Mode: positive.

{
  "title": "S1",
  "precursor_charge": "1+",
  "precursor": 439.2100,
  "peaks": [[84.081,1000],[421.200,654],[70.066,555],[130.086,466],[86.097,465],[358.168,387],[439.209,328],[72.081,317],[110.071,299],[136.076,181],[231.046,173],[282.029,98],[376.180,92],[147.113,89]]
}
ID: Neutral losses: H2O to 421.200. Fragments with one fitting formula: 147.113 C6H15N2O2+, 86.097 C5H12N+, 84.081 C5H10N+, 72.081 C4H10N+, 70.066 C4H8N+. Commonly read as 86.097 (leucine or isoleucine immonium), 84.081 (lysine or pipecolate immonium), 70.066 (proline immonium), though other structures fit. No formula scored well. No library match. Observed at 1.6 min.

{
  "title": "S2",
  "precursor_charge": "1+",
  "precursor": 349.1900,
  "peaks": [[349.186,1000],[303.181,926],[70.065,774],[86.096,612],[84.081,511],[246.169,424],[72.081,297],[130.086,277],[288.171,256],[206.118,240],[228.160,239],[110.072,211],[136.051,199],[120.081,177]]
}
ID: Fragments with one fitting formula: 120.081 C8H10N+, 86.096 C5H12N+, 84.081 C5H10N+, 72.081 C4H10N+, 70.065 C4H8N+. Commonly read as 120.081 (phenylalanine immonium), 86.096 (leucine or isoleucine immonium), 84.081 (lysine or pipecolate immonium), though other structures fit. No formula scored well. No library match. Observed at 1.8 min.

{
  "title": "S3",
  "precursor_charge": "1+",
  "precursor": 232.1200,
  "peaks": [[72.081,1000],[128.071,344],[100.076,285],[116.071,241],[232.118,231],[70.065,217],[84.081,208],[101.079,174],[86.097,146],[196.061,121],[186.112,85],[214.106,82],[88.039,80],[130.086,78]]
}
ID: Fragments with one fitting formula: 88.039 C3H6NO2+, 86.097 C5H12N+, 84.081 C5H10N+, 72.081 C4H10N+, 70.065 C4H8N+. Commonly read as 84.081 (lysine or pipecolate immonium), 70.065 (proline immonium), though other structures fit. No formula scored well. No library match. Observed at 0.3 min.

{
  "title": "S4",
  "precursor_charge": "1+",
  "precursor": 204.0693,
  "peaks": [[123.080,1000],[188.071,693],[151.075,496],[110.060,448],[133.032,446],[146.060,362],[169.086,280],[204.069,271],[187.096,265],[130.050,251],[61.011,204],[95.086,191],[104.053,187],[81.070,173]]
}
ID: Fragments with one fitting formula: 130.050 C5H8NO3+, 95.086 C7H11+, 81.070 C6H9+. No formula scored well. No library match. Observed at 1.5 min.

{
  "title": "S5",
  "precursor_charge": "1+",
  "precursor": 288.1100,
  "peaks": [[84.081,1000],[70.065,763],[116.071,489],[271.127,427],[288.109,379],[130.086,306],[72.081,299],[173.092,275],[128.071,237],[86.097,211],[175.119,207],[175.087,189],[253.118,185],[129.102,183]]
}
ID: Fragments with one fitting formula: 116.071 C5H10NO2+, 86.097 C5H12N+, 84.081 C5H10N+, 72.081 C4H10N+, 70.065 C4H8N+. Commonly read as 86.097 (leucine or isoleucine immonium), 84.081 (lysine or pipecolate immonium), 70.065 (proline immonium), though other structures fit. Candidate ion formulas, none certain: C11H19N3O4P+, score 0.16. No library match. Observed at 0.3 min.

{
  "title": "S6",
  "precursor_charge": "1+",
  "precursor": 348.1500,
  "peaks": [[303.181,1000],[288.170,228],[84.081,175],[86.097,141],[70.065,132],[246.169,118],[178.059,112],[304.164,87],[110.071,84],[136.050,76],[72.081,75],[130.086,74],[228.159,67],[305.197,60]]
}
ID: Fragments with one fitting formula: 86.097 C5H12N+, 84.081 C5H10N+, 72.081 C4H10N+, 70.065 C4H8N+. Commonly read as 84.081 (lysine or pipecolate immonium), though other structures fit. No formula scored well. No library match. Observed at 1.8 min.

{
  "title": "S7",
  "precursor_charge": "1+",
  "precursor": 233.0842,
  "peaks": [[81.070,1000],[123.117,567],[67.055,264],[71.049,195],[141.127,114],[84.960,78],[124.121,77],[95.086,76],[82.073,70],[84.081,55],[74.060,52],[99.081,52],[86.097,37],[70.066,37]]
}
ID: Fragments with one fitting formula: 123.117 C9H15+, 95.086 C7H11+, 81.070 C6H9+, 71.049 C4H7O+, 67.055 C5H7+. Candidate ion formulas, none certain: C10H17O4S+, score 0.44. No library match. Observed at 1.4 min.

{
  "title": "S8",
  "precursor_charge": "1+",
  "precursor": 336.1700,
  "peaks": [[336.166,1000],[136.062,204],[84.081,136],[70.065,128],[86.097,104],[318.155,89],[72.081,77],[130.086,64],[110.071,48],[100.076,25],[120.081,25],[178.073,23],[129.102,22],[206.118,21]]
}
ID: Fragments with one fitting formula: 120.081 C8H10N+, 86.097 C5H12N+, 84.081 C5H10N+, 72.081 C4H10N+, 70.065 C4H8N+. Commonly read as 86.097 (leucine or isoleucine immonium), 84.081 (lysine or pipecolate immonium), 70.065 (proline immonium), though other structures fit. No formula scored well. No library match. Observed at 1.5 min.

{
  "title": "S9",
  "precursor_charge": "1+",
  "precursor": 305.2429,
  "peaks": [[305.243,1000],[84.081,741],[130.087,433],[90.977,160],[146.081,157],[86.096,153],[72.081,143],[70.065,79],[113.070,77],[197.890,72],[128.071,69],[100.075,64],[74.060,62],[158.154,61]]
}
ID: Likely formula C15H32N2O4 ([M+H]+, ion C15H33N2O4+). Class: Carboxylic acids and derivatives. Confidence 0.86. Observed at 1.2 min.
Peaks:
  305.243 = C15H33N2O4+ (precursor)
  158.154 = C9H20NO+
  146.081 = C6H12NO3+
  130.087 = C6H12NO2+
  128.071 = C6H10NO2+
  113.070 = C5H9N2O+
  100.075 = C5H10NO+
  86.096 = C5H12N+
  84.081 = C5H10N+
  74.060 = C3H8NO+
  72.081 = C4H10N+
  70.065 = C4H8N+

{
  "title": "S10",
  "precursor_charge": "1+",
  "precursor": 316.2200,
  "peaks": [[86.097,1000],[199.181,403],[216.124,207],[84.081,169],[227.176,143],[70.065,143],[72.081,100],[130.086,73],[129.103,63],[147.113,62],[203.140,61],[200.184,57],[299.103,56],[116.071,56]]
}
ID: Fragments with one fitting formula: 116.071 C5H10NO2+, 86.097 C5H12N+, 84.081 C5H10N+, 72.081 C4H10N+, 70.065 C4H8N+. Commonly read as 86.097 (leucine or isoleucine immonium), 84.081 (lysine or pipecolate immonium), though other structures fit. No formula scored well. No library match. Observed at 1.5 min.

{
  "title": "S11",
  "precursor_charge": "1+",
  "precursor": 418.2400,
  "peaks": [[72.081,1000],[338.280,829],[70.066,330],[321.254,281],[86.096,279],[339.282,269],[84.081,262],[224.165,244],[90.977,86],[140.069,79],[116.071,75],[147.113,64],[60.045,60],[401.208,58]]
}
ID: Fragments with one fitting formula: 147.113 C6H15N2O2+, 116.071 C5H10NO2+, 86.096 C5H12N+, 84.081 C5H10N+, 72.081 C4H10N+, 70.066 C4H8N+, 60.045 C2H6NO+. Commonly read as 86.096 (leucine or isoleucine immonium), 84.081 (lysine or pipecolate immonium), 70.066 (proline immonium), though other structures fit. No formula scored well. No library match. Observed at 1.0 min.

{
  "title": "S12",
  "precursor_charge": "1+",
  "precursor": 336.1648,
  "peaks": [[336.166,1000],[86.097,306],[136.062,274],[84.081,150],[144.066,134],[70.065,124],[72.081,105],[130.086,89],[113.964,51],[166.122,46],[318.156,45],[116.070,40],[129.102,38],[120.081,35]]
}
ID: Fragments with one fitting formula: 144.066 C6H10NO3+, 120.081 C8H10N+, 116.070 C5H10NO2+, 86.097 C5H12N+, 84.081 C5H10N+, 72.081 C4H10N+, 70.065 C4H8N+. Commonly read as 86.097 (leucine or isoleucine immonium), 84.081 (lysine or pipecolate immonium), 70.065 (proline immonium), though other structures fit. No formula scored well. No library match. Observed at 1.8 min.

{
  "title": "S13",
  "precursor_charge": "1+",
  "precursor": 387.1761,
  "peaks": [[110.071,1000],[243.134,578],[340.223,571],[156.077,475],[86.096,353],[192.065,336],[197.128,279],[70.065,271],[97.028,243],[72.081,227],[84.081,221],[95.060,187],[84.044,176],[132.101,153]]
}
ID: Fragments with one fitting formula: 95.060 C5H7N2+, 86.096 C5H12N+, 84.081 C5H10N+, 84.044 C4H6NO+, 72.081 C4H10N+, 70.065 C4H8N+. Commonly read as 86.096 (leucine or isoleucine immonium), 84.081 (lysine or pipecolate immonium), 84.044 (glutamate or glutamine fragment), though other structures fit. No formula scored well. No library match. Observed at 1.5 min.

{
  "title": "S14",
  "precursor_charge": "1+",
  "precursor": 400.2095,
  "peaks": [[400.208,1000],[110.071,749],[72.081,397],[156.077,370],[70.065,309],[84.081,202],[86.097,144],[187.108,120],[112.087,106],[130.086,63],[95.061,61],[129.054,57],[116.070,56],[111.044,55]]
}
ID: Fragments with one fitting formula: 116.070 C5H10NO2+, 95.061 C5H7N2+, 86.097 C5H12N+, 84.081 C5H10N+, 72.081 C4H10N+, 70.065 C4H8N+. Commonly read as 86.097 (leucine or isoleucine immonium), 84.081 (lysine or pipecolate immonium), 70.065 (proline immonium), though other structures fit. No formula scored well. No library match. Observed at 1.4 min.

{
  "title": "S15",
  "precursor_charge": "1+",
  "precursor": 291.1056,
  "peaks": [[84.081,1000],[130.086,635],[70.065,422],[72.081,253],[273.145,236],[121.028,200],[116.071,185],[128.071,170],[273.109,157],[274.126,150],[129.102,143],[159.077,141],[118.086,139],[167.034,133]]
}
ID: Fragments with one fitting formula: 118.086 C5H12NO2+, 116.071 C5H10NO2+, 84.081 C5H10N+, 72.081 C4H10N+, 70.065 C4H8N+. Commonly read as 84.081 (lysine or pipecolate immonium), 70.065 (proline immonium), though other structures fit. No formula scored well. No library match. Observed at 0.3 min.

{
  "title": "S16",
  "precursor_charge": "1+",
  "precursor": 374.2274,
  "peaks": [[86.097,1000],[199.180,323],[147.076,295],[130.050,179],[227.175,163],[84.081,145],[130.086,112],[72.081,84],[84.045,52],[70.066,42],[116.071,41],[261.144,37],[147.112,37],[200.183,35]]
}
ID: [M+H]+ of C17H31N3O6; a weak lead is Ile-Ile-Glu, CCC(C)C(N)C(=O)NC(C(=O)NC(CCC(=O)O)C(=O)O)C(C)CC or something close to it. Confidence 0.51. Observed at 1.3 min.
Peaks:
  227.175 = C12H23N2O2+
  199.180 = C11H23N2O+
  147.076 = C5H11N2O3+
  130.086 = C6H12NO2+
  130.050 = C5H8NO3+
  116.071 = C5H10NO2+
  86.097 = C5H12N+
  84.081 = C5H10N+
  84.045 = C4H6NO+
  72.081 = C4H10N+
  70.066 = C4H8N+
Ranked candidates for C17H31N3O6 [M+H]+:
  Ile-Ile-Glu, CCC(C)C(N)C(=O)NC(C(=O)NC(CCC(=O)O)C(=O)O)C(C)CC, p=0.16
  Leu-Leu-Glu, CC(C)CC(N)C(=O)NC(CC(C)C)C(=O)NC(CCC(=O)O)C(=O)O, p=0.10
  Ile-Leu-Glu, CCC(C)C(N)C(=O)NC(CC(C)C)C(=O)NC(CCC(=O)O)C(=O)O, p=0.07
  Leu-Ile-Glu, CCC(C)C(NC(=O)C(N)CC(C)C)C(=O)NC(CCC(=O)O)C(=O)O, p=0.05
  other, p=0.62

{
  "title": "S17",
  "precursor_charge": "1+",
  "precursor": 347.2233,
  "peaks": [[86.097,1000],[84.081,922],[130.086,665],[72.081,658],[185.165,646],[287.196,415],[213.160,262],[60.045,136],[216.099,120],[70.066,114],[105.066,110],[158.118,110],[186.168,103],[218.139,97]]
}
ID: Fragments with one fitting formula: 105.066 C3H9N2O2+, 86.097 C5H12N+, 84.081 C5H10N+, 72.081 C4H10N+, 70.066 C4H8N+, 60.045 C2H6NO+. Commonly read as 86.097 (leucine or isoleucine immonium), 84.081 (lysine or pipecolate immonium), though other structures fit. No formula scored well. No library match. Observed at 0.7 min.

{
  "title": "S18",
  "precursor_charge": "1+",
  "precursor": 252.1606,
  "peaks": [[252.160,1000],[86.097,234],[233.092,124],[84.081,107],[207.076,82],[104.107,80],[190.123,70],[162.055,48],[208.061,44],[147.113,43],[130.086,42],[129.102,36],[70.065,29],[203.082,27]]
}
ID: Fragments with one fitting formula: 104.107 C5H14NO+, 86.097 C5H12N+, 84.081 C5H10N+, 70.065 C4H8N+. Commonly read as 104.107 (choline), 86.097 (leucine or isoleucine immonium), 84.081 (lysine or pipecolate immonium), though other structures fit. No formula scored well. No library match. Observed at 1.6 min.

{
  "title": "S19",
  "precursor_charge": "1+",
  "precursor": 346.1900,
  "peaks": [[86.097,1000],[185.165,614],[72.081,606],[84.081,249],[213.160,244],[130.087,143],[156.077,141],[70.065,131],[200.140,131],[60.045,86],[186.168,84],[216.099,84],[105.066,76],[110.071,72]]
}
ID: Fragments with one fitting formula: 130.087 C6H12NO2+, 105.066 C3H9N2O2+, 86.097 C5H12N+, 84.081 C5H10N+, 72.081 C4H10N+, 70.065 C4H8N+, 60.045 C2H6NO+. Commonly read as 86.097 (leucine or isoleucine immonium), 84.081 (lysine or pipecolate immonium), though other structures fit. No formula scored well. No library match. Observed at 0.6 min.

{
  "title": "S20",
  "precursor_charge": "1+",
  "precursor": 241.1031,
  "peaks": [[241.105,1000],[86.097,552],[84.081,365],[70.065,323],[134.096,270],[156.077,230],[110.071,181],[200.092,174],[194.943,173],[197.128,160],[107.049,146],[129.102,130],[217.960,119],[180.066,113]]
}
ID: Candidate ion formulas, none certain: C7H17N2O7+, score 0.19. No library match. Observed at 1.6 min.

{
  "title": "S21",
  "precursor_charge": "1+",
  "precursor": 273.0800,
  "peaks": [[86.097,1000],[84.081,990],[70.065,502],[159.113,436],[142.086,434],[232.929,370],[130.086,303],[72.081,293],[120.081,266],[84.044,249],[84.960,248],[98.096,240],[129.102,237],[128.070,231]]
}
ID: Fragments with one fitting formula: 120.081 C8H10N+, 72.081 C4H10N+, 70.065 C4H8N+. Commonly read as 120.081 (phenylalanine immonium), 70.065 (proline immonium), though other structures fit. No formula scored well. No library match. Observed at 1.5 min.

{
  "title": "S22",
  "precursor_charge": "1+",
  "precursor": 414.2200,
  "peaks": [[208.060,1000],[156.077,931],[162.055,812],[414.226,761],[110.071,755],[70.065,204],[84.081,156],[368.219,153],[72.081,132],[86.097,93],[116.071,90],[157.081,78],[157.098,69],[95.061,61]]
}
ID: Fragments with one fitting formula: 116.071 C5H10NO2+, 95.061 C5H7N2+, 86.097 C5H12N+, 84.081 C5H10N+, 72.081 C4H10N+, 70.065 C4H8N+. Commonly read as 84.081 (lysine or pipecolate immonium), 70.065 (proline immonium), though other structures fit. No formula scored well. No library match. Observed at 1.6 min.

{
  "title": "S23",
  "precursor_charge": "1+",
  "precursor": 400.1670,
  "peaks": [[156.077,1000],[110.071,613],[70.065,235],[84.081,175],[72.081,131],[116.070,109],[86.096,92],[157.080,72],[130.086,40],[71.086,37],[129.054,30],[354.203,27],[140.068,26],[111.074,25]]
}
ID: Fragments with one fitting formula: 116.070 C5H10NO2+, 86.096 C5H12N+, 84.081 C5H10N+, 72.081 C4H10N+, 70.065 C4H8N+. Commonly read as 84.081 (lysine or pipecolate immonium), 70.065 (proline immonium), though other structures fit. No formula scored well. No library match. Observed at 0.7 min.

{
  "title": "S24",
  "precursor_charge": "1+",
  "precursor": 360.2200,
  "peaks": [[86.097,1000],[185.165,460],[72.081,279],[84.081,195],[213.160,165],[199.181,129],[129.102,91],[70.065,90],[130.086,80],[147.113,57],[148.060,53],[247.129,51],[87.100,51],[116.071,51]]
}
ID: Fragments with one fitting formula: 147.113 C6H15N2O2+, 116.071 C5H10NO2+, 86.097 C5H12N+, 84.081 C5H10N+, 72.081 C4H10N+, 70.065 C4H8N+. Commonly read as 86.097 (leucine or isoleucine immonium), 84.081 (lysine or pipecolate immonium), though other structures fit. No formula scored well. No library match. Observed at 0.6 min.

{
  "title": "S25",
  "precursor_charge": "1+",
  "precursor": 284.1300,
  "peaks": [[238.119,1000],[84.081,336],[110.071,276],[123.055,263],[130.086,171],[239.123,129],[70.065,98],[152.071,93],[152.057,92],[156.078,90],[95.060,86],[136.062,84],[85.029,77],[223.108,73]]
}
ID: Fragments with one fitting formula: 152.071 C8H10NO2+, 85.029 C4H5O2+, 84.081 C5H10N+, 70.065 C4H8N+. Commonly read as 84.081 (lysine or pipecolate immonium), though other structures fit. No formula scored well. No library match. Observed at 0.3 min.

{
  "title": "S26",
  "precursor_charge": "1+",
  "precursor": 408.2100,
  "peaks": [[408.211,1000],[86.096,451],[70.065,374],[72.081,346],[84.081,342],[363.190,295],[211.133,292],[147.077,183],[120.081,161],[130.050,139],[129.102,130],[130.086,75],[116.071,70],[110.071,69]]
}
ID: Ion formula probably C18H31N3NaO6+. Class: Carboxylic acids and derivatives. Another ion of the same compound would help confirm this. Confidence 0.85. Observed at 1.6 min.
Peaks:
  408.211 = C18H31N3NaO6+ (precursor)
  363.190 = C17H28N2NaO5+ loss of CH3NO
  211.133 = C12H19O3+
  147.077 = C5H11N2O3+
  130.086 = C6H12NO2+
  130.050 = C5H8NO3+
  129.102 = C6H13N2O+
  120.081 = C8H10N+
  116.071 = C5H10NO2+
  110.071 = C5H8N3+
  86.096 = C5H12N+
  84.081 = C5H10N+
  72.081 = C4H10N+
  70.065 = C4H8N+

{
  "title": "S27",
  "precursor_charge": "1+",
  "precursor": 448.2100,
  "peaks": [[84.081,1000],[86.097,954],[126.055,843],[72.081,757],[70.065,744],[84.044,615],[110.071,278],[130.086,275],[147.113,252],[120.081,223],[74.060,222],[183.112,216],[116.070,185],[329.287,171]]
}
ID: Fragments with one fitting formula: 147.113 C6H15N2O2+, 120.081 C8H10N+, 116.070 C5H10NO2+, 86.097 C5H12N+, 84.081 C5H10N+, 84.044 C4H6NO+, 74.060 C3H8NO+, 72.081 C4H10N+, 70.065 C4H8N+. Commonly read as 120.081 (phenylalanine immonium), 86.097 (leucine or isoleucine immonium), 84.081 (lysine or pipecolate immonium), though other structures fit. Candidate ion formulas, none certain: C19H34N3O7S+, score 0.15. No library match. Observed at 0.6 min.

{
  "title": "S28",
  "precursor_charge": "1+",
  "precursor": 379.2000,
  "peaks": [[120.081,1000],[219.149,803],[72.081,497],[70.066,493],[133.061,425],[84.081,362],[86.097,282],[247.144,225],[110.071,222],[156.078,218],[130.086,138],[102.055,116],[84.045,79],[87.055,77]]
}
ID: Ion formula probably C18H27N4O5+. Confidence 0.64. Observed at 0.7 min.
Peaks:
  247.144 = C14H19N2O2+
  219.149 = C13H19N2O+
  156.078 = C6H10N3O2+
  133.061 = C4H9N2O3+
  130.086 = C6H12NO2+
  120.081 = C8H10N+
  110.071 = C5H8N3+
  102.055 = C4H8NO2+
  87.055 = C3H7N2O+
  86.097 = C5H12N+
  84.081 = C5H10N+
  84.045 = C4H6NO+
  72.081 = C4H10N+
  70.066 = C4H8N+

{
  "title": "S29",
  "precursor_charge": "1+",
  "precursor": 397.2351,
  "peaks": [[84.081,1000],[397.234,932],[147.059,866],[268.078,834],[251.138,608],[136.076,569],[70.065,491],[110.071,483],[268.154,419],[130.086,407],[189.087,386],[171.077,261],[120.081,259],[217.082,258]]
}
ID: Fragments with one fitting formula: 120.081 C8H10N+, 84.081 C5H10N+, 70.065 C4H8N+. Commonly read as 120.081 (phenylalanine immonium), 84.081 (lysine or pipecolate immonium), 70.065 (proline immonium), though other structures fit. No formula scored well. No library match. Observed at 0.6 min.

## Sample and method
Organism or sample type: Mus musculus
MS platform: Q Exactive
Preparation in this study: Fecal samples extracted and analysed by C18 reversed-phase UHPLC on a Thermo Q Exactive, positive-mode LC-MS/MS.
Strain: C57BL/6N
Treatment: sleep disruption
Latitude and longitude as deposited: 42.06 N, 87.67 W
Medium: regular chow diet
Method: C18 RP UHPLC, Q Exactive, positive mode
Material: feces
Time: before sleep disruption
Study: ONR MouseStudy
